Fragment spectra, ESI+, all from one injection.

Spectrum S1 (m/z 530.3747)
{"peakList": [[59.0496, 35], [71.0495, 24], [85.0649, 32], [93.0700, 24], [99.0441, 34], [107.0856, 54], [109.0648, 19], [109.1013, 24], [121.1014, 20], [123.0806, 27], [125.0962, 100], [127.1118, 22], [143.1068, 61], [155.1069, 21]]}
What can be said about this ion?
By mass alone: 155.1069 C9H15O2+, 143.1068 C8H15O2+, 127.1118 C8H15O+, 109.1013 C8H13+, 109.0648 C7H9O+, 107.0856 C8H11+, 99.0441 C5H7O2+, 93.0700 C7H9+, 85.0649 C5H9O+, 71.0495 C4H7O+, 59.0496 C3H7O+. Candidate ion formulas, none certain: C32H53NO3P+, score 0.08. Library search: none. tR 4.2 min.

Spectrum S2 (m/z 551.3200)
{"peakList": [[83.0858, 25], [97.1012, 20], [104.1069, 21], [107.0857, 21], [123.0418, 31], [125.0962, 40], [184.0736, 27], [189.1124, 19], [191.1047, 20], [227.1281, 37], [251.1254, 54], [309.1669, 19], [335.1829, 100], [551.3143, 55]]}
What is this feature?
By mass alone: 107.0857 C8H11+, 104.1069 C5H14NO+, 97.1012 C7H13+, 83.0858 C6H11+. No formula scored well. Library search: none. tR 4.2 min.

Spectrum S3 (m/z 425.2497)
{"peakList": [[81.0701, 16, "C6H9+"], [83.0858, 16, "C6H11+"], [93.0699, 13, "C7H9+"], [95.0857, 14, "C7H11+"], [99.0438, 11, "C5H7O2+"], [107.0856, 17, "C8H11+"], [111.0804, 9, "C7H11O+"], [119.0859, 9, "C9H11+"], [125.0963, 14], [135.1167, 14, "C10H15+"], [145.1012, 9, "C11H13+"], [163.1119, 21, "C11H15O+"], [227.1280, 22, "C12H19O4+"], [425.2527, 100, "C21H38NaO7+ precursor"]]}
Best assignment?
Best ion formula, uncertain: C21H38NaO7+. This scan alone may not settle the call. Confidence 0.60. tR 4.2 min.

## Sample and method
Species: Homo sapiens
Mass spectrometer: Q Exactive
Extract: ethanol-water (9:1)
Material: oral cavity
Method: C18 positive ESI, Q Exactive
Clinical group: healthy
Dataset: Amerindians UrbanizationGradient
